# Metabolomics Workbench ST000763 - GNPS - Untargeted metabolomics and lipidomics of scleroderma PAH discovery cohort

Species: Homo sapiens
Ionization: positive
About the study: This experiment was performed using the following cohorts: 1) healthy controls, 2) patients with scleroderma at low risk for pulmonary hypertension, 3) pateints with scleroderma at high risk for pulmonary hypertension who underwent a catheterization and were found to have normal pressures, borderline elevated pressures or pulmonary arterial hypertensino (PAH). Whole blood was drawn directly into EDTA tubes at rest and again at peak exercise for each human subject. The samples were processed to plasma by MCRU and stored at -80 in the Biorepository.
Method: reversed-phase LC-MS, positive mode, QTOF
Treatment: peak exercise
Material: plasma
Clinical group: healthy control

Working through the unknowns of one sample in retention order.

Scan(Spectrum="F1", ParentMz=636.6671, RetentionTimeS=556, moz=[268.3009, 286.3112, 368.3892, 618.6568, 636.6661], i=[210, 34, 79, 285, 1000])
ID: [M+H]+ of C42H85NO2; a weak lead is N-[(2S,3R)-3-hydroxyoctadecan-2-yl]tetracosanamide, CCCCCCCCCCCCCCCCCCCCCCCC(=O)NC(C)C(O)CCCCCCCCCCCCCCC or something close to it.
Assigned peaks: m/z 268.3009 C18H38N+ | m/z 286.3112 C18H40NO+ | m/z 368.3892 C24H50NO+ | m/z 618.6568 C42H84NO+ (loss of H2O) | m/z 636.6661 C42H86NO2+ precursor
Possible structures for C42H85NO2 [M+H]+ (probability): N-[(2S,3R)-3-hydroxyoctadecan-2-yl]tetracosanamide, CCCCCCCCCCCCCCCCCCCCCCCC(=O)NC(C)C(O)CCCCCCCCCCCCCCC 53% | N-(1-hydroxyoctadecan-2-yl)tetracosanamide, CCCCCCCCCCCCCCCCCCCCCCCC(=O)NC(CO)CCCCCCCCCCCCCCCC 5% | other 42%

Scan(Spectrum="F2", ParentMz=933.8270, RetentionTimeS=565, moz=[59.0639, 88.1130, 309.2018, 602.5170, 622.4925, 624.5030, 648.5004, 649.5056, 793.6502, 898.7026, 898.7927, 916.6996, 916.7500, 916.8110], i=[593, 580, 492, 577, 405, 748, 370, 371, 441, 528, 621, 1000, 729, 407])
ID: Ion formula probably C57H109N2O7+. This ion alone may not settle the call.

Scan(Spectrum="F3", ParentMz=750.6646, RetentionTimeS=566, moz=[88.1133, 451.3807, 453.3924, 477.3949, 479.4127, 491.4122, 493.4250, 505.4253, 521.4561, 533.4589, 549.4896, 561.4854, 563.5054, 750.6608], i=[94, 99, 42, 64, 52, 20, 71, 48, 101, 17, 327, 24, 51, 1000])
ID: Ion formula probably C46H88NO6+. This scan alone may not settle the call.
Assigned peaks: m/z 451.3807 C28H51O4+ | m/z 453.3924 C28H53O4+ | m/z 477.3949 C30H53O4+ | m/z 479.4127 C30H55O4+ | m/z 491.4122 C31H55O4+ | m/z 493.4250 C31H57O4+ | m/z 505.4253 C32H57O4+ | m/z 521.4561 C33H61O4+ | m/z 533.4589 C34H61O4+ | m/z 549.4896 C35H65O4+ | m/z 561.4854 C36H65O4+ | m/z 563.5054 C36H67O4+ | m/z 750.6608 C46H88NO6+ precursor

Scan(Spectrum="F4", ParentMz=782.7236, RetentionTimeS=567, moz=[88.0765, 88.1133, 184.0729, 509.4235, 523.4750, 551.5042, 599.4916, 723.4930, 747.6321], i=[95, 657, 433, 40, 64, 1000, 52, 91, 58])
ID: By mass alone: 88.1133 C5H14N+, 88.0765 C4H10NO+.

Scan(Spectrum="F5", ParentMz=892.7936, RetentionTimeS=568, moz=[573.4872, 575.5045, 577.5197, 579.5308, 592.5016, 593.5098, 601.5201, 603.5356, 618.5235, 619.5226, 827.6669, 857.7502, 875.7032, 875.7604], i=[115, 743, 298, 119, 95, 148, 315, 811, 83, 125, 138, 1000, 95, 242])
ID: Ion formula C55H106NO7+; adduct and structure open.

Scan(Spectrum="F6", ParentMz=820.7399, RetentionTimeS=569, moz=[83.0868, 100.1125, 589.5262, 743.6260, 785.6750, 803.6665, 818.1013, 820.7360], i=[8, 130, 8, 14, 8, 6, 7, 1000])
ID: Ion formula probably C51H98NO6+. This scan alone may not settle the call.

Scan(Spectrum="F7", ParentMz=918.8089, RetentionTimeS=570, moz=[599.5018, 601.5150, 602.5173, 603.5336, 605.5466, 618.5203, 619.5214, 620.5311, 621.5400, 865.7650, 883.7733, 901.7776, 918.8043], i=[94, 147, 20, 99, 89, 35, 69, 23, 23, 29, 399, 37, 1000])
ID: Mass differences fit H2O + NH3 to 883.7733. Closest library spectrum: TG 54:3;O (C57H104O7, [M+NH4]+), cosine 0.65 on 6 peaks; too weak to name it.

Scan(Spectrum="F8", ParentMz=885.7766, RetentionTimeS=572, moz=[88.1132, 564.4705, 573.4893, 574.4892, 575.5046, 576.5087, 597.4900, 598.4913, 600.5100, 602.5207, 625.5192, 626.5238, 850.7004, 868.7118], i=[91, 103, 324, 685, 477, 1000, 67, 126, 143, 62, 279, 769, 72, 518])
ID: Ion formula probably C56H102NO6+.
